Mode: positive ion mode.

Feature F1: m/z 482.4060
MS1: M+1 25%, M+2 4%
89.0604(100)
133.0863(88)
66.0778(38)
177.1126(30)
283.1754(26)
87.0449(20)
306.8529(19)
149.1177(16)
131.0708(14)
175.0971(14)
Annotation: C25H56NO7+; most likely C25H52O7 as [M+NH4]+. No structure assigned. Likely class: Organooxygen compounds. Eluted at 205 s. Collision energy 27.5.
Chance of each structure for C25H52O7 [M+NH4]+: CCCCCCCCCCCCCOCCOCCOCCOCCOCCOCCO, p=0.27 | CCCCCCCCCCCC(C)OCCOCCOCCOCCOCCOCCO (in silico), p=0.08 | something else, p=0.65
Assigned peaks: 87.0449 = C4H7O2+ | 131.0708 = C6H11O3+ | 149.1177 = C7H17O3+ | 175.0971 = C8H15O4+ | 283.1754 = C12H27O7+

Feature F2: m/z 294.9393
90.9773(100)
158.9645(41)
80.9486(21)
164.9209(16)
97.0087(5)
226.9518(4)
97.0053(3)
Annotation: Likely inorganic or metal-containing ion. The spectrum may be mixed. Eluted at 203 s. Collision energy 27.5.

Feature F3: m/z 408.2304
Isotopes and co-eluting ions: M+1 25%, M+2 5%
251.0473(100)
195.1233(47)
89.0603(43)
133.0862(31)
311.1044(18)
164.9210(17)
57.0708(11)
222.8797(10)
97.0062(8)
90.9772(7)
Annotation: By mass alone: 133.0862 C6H13O3+, 89.0603 C4H9O2+. Eluted at 210 s. Collision energy 27.5.

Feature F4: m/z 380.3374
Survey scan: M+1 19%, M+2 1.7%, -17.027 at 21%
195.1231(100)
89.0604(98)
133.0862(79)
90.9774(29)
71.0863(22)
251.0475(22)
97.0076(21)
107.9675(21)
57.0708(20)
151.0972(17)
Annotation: [M+NH4]+ of C20H42O5; a weak lead is 3,6,9,12-Tetraoxatetracosan-1-ol, CCCCCCCCCCCCOCCOCCOCCOCCO or something close to it. Likely class: Organooxygen compounds. Eluted at 202 s. Collision energy 27.5.
Chance of each structure for C20H42O5 [M+NH4]+: 3,6,9,12-Tetraoxatetracosan-1-ol, CCCCCCCCCCCCOCCOCCOCCOCCO, p=0.59 | 2-[2-[2-(2-dodecan-2-yloxyethoxy)ethoxy]ethoxy]ethanol, CCCCCCCCCCC(C)OCCOCCOCCOCCO, p=0.15 | something else, p=0.26
Assigned peaks: 57.0708 = C4H9+ | 71.0863 = C5H11+ | 151.0972 = C6H15O4+ | 195.1231 = C8H19O5+

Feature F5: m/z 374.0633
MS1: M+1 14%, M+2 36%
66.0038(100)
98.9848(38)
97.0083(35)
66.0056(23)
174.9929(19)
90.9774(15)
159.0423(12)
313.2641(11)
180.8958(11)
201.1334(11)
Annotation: Likely inorganic or metal-containing ion. This scan alone may not settle the call. Eluted at 211 s. Collision energy 27.5.

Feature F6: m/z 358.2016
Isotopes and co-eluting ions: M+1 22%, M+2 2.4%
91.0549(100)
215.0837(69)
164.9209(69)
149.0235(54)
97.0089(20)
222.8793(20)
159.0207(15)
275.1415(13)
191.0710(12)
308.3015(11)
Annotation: Best ion formula, uncertain: C21H28NO4+. This spectrum alone may not be enough to confirm it. Some main peaks are unassigned, so the spectrum may be mixed. Eluted at 204 s. Collision energy 27.5.

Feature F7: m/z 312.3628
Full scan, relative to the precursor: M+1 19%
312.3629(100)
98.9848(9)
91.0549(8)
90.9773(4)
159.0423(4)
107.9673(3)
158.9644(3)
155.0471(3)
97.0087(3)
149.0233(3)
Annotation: By mass alone: 91.0549 C7H7+. Eluted at 208 s. Collision energy 27.5.

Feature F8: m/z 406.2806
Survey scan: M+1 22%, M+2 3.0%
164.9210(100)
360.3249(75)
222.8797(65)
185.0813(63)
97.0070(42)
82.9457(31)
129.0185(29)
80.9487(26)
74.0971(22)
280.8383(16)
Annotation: Best ion formula, uncertain: C20H40NO7+. This spectrum alone may not be enough to confirm it. Some main peaks are unassigned, so the spectrum may be mixed. Eluted at 203 s. Collision energy 27.5.

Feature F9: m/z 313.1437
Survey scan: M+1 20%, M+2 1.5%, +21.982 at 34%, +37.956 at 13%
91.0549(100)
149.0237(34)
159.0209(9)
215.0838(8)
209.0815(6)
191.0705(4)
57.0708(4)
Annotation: Likely Benzyl butyl phthalate, CCCCOC(=O)c1ccccc1C(=O)OCc1ccccc1 or a close isomer (C19H20O4, [M+H]+). Likely class: Benzene and substituted derivatives. Eluted at 207 s. Collision energy 27.5.
Chance of each structure for C19H20O4 [M+H]+: Benzyl butyl phthalate, CCCCOC(=O)c1ccccc1C(=O)OCc1ccccc1, p=0.83 | something else, p=0.17
Assigned peaks: 91.0549 = C7H7+ | 149.0237 = C8H5O3+ | 209.0815 = C11H13O4+

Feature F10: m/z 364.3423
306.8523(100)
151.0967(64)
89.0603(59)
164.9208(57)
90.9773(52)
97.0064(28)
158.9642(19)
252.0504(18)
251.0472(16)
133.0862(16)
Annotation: Best ion formula, uncertain: C20H46NO4+. Some main peaks are unassigned, so the spectrum may be mixed. The spectrum may be mixed. Eluted at 211 s. Collision energy 27.5.

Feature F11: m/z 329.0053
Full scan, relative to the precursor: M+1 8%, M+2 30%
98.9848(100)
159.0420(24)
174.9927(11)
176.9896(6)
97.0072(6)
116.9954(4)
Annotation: Best ion formula, uncertain: C9H19Cl3O4P+. The selected precursor is its M+2 isotope peak. Eluted at 210 s. Collision energy 27.5.

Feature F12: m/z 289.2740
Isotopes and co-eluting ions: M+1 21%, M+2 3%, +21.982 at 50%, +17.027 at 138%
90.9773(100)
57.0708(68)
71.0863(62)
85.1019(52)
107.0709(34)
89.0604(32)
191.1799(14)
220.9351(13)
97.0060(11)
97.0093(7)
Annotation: C17H37O3+; most likely C17H36O3 as [M+H]+. No structure assigned. Likely class: Organooxygen compounds. Eluted at 213 s. Collision energy 27.5.
Chance of each structure for C17H36O3 [M+H]+: 2-(2-tridecoxyethoxy)ethanol, CCCCCCCCCCCCCOCCOCCO, p=0.30 | 2-[2-(11-methyldodecoxy)ethoxy]ethanol, CC(C)CCCCCCCCCCOCCOCCO, p=0.04 | something else, p=0.66
Assigned peaks: 57.0708 = C4H9+ | 71.0863 = C5H11+ | 85.1019 = C6H13+ | 107.0709 = C4H11O3+ | 191.1799 = C14H23+ (loss of C3H14O3)

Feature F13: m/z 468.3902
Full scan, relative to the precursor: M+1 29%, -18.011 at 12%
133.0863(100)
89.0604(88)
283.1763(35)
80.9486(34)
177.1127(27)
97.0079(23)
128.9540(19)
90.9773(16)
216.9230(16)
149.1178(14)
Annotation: C24H54NO7+; most likely C24H50O7 as [M+NH4]+. No structure assigned. Likely class: Organooxygen compounds. Eluted at 203 s. Collision energy 27.5.
Chance of each structure for C24H50O7 [M+NH4]+: Hexaethylene glycol monododecyl ether, CCCCCCCCCCCCOCCOCCOCCOCCOCCOCCO, p=0.20 | something else, p=0.80
Assigned peaks: 149.1178 = C7H17O3+ | 283.1763 = C12H27O7+

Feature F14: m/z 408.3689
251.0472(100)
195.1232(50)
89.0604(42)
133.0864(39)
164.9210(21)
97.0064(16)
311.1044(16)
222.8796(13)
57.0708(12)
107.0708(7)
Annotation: Best ion formula, uncertain: C22H50NO5+. Some main peaks are unassigned, so the spectrum may be mixed. The spectrum may be mixed. Eluted at 208 s. Collision energy 27.5.

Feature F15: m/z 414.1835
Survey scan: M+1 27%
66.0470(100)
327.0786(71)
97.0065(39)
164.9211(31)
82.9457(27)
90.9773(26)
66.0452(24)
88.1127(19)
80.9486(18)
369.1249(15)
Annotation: Precursor loses C2H7N to 369.1249. By mass alone: 88.1127 C5H14N+. Eluted at 205 s. Collision energy 27.5.

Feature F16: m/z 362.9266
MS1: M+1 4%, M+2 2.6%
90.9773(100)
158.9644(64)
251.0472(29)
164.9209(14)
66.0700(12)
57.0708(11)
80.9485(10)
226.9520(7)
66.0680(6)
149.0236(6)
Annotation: Likely salt cluster ion: C5H5O10Na6+. Eluted at 207 s. Collision energy 27.5.

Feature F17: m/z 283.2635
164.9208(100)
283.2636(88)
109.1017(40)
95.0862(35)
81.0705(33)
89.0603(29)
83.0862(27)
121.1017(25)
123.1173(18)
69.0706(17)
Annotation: C18H35O2+; most likely C18H34O2 as [M+H]+. No structure assigned. The spectrum may be mixed. Eluted at 206 s. Collision energy 27.5.
Assigned peaks: 69.0706 = C5H9+ | 81.0705 = C6H9+ | 83.0862 = C6H11+ | 95.0862 = C7H11+ | 109.1017 = C8H13+ | 121.1017 = C9H13+ | 123.1173 = C9H15+ | 283.2636 = precursor

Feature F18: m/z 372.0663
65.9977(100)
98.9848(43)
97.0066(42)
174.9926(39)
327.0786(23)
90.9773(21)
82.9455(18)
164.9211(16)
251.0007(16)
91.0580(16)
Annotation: Likely inorganic or metal-containing ion. This scan alone may not settle the call. The spectrum may be mixed. Eluted at 211 s. Collision energy 27.5.

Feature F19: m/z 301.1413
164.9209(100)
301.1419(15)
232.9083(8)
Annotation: Ion formula C16H22NaO4+; adduct and structure open. This ion alone may not settle the call. Some main peaks are unassigned, so the spectrum may be mixed. The spectrum may be mixed. Eluted at 203 s. Collision energy 27.5.

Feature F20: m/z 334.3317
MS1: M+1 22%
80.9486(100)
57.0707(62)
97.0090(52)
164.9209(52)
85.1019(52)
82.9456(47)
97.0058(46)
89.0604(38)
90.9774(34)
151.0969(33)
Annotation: Best ion formula, uncertain: C19H44NO3+. This scan alone may not settle the call. Some main peaks are unassigned, so the spectrum may be mixed. Eluted at 212 s. Collision energy 27.5.

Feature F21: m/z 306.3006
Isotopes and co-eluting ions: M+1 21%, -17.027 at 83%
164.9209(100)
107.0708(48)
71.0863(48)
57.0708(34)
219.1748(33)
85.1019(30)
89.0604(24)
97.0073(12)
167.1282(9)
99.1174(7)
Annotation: C17H40NO3+; most likely C17H36O3 as [M+NH4]+. No structure assigned. Eluted at 205 s. Collision energy 27.5.
Chance of each structure for C17H36O3 [M+NH4]+: 2-(2-tridecoxyethoxy)ethanol, CCCCCCCCCCCCCOCCOCCO, p=0.22 | 2-[2-(11-methyldodecoxy)ethoxy]ethanol, CC(C)CCCCCCCCCCOCCOCCO, p=0.04 | something else, p=0.74
Assigned peaks: 57.0708 = C4H9+ | 71.0863 = C5H11+ | 85.1019 = C6H13+ | 99.1174 = C7H15+ | 107.0708 = C4H11O3+

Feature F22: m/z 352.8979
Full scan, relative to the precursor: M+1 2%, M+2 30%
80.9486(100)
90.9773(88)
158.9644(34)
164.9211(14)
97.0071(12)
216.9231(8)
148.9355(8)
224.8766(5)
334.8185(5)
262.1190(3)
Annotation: Likely inorganic or metal-containing ion. Eluted at 208 s. Collision energy 27.5.

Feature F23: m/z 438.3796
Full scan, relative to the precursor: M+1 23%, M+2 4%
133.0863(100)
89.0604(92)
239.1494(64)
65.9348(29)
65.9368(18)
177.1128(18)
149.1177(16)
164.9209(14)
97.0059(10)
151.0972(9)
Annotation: C23H52NO6+; most likely C23H48O6 as [M+NH4]+. No structure assigned. Likely class: Organooxygen compounds. Eluted at 202 s. Collision energy 27.5.
Chance of each structure for C23H48O6 [M+NH4]+: 2-[2-[2-[2-(2-tridecoxyethoxy)ethoxy]ethoxy]ethoxy]ethanol, CCCCCCCCCCCCCOCCOCCOCCOCCOCCO, p=0.30 | CCCCCCCCCCCC(C)OCCOCCOCCOCCOCCO (in silico), p=0.07 | something else, p=0.63
Assigned peaks: 149.1177 = C7H17O3+ | 151.0972 = C6H15O4+ | 239.1494 = C10H23O6+

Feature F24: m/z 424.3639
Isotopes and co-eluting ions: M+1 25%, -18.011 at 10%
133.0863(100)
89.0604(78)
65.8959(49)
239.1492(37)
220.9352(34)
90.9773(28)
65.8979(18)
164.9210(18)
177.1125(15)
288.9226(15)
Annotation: [M+NH4]+ of C22H46O6; a weak lead is Laureth-5, CCCCCCCCCCCCOCCOCCOCCOCCOCCO or something close to it. Eluted at 208 s. Collision energy 27.5.
Chance of each structure for C22H46O6 [M+NH4]+: Laureth-5, CCCCCCCCCCCCOCCOCCOCCOCCOCCO, p=0.60 | something else, p=0.40
Assigned peaks: 239.1492 = C10H23O6+

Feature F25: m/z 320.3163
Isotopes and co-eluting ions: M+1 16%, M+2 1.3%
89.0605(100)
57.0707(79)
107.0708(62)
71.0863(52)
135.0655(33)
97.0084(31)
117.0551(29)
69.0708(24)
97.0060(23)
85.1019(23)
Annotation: C18H42NO3+; most likely C18H38O3 as [M+NH4]+. No structure assigned. Eluted at 205 s. Collision energy 27.5.
Chance of each structure for C18H38O3 [M+NH4]+: 2-(2-tetradecoxyethoxy)ethanol, CCCCCCCCCCCCCCOCCOCCO, p=0.42 | something else, p=0.58
Assigned peaks: 57.0707 = C4H9+ | 69.0708 = C5H9+ | 71.0863 = C5H11+ | 85.1019 = C6H13+ | 107.0708 = C4H11O3+

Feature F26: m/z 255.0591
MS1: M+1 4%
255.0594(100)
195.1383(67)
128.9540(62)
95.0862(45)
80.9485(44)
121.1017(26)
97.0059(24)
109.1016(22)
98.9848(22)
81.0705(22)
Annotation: No annotation. Eluted at 209 s. Collision energy 27.5.

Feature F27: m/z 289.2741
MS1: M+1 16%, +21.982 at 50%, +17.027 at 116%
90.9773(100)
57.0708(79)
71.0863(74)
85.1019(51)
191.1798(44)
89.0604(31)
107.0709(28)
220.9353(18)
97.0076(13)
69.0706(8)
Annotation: C17H37O3+; most likely C17H36O3 as [M+H]+. No structure assigned. Likely class: Organooxygen compounds. Eluted at 202 s. Collision energy 27.5.
Chance of each structure for C17H36O3 [M+H]+: 2-(2-tridecoxyethoxy)ethanol, CCCCCCCCCCCCCOCCOCCO, p=0.30 | 2-[2-(11-methyldodecoxy)ethoxy]ethanol, CC(C)CCCCCCCCCCOCCOCCO, p=0.04 | something else, p=0.66
Assigned peaks: 57.0708 = C4H9+ | 69.0706 = C5H9+ | 71.0863 = C5H11+ | 85.1019 = C6H13+ | 107.0709 = C4H11O3+ | 191.1798 = C14H23+ (loss of C3H14O3)

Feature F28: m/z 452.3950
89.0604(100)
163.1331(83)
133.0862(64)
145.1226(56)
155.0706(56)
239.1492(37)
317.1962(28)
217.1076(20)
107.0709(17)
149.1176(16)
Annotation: C24H54NO6+; most likely C24H50O6 as [M+NH4]+. No structure assigned. The spectrum may be mixed. Eluted at 212 s. Collision energy 27.5.
Chance of each structure for C24H50O6 [M+NH4]+: CCCCCCCCCCCCCCOCCOCCOCCOCCOCCO, p=0.19 | CCCCCCCCCCOCCOCCOCCOCCOCCOCCCC, p=0.09 | something else, p=0.72
Assigned peaks: 107.0709 = C4H11O3+ | 145.1226 = C8H17O2+ | 149.1176 = C7H17O3+ | 155.0706 = C8H11O3+ | 163.1331 = C8H19O3+ | 239.1492 = C10H23O6+

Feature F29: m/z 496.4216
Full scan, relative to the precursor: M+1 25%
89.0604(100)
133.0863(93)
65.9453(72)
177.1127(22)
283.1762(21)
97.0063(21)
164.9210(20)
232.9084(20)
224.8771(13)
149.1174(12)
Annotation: C26H58NO7+; most likely C26H54O7 as [M+NH4]+. No structure assigned. Eluted at 209 s. Collision energy 27.5.
Chance of each structure for C26H54O7 [M+NH4]+: 3,6,9,12,15,18-Hexaoxadotriacontan-1-ol, CCCCCCCCCCCCCCOCCOCCOCCOCCOCCOCCO, p=0.30 | CCCCCCCCCCCCC(C)OCCOCCOCCOCCOCCOCCO (in silico), p=0.05 | something else, p=0.65
Assigned peaks: 149.1174 = C7H17O3+ | 283.1762 = C12H27O7+

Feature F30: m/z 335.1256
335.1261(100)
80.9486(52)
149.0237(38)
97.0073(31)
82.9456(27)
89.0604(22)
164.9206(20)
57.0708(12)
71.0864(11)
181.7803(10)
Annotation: Ion formula C19H20NaO4+; adduct and structure open. This ion alone may not settle the call. The spectrum may be mixed. Eluted at 211 s. Collision energy 27.5.

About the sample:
Sample origin: Homo sapiens
Acquired on: Thermo Q Exactive Orbitrap
Study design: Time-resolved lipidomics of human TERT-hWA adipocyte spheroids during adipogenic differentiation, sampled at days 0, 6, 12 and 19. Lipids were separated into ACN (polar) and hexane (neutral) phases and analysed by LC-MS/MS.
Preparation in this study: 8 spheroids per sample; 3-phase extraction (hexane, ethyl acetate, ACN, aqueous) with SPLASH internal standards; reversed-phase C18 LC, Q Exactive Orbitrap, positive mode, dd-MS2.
Material: Adipocyte spheroids
Time: day 0
Treatment: adipogenic differentiation cocktail
Extract: hexane phase
Strain: TERT-hWA
Method: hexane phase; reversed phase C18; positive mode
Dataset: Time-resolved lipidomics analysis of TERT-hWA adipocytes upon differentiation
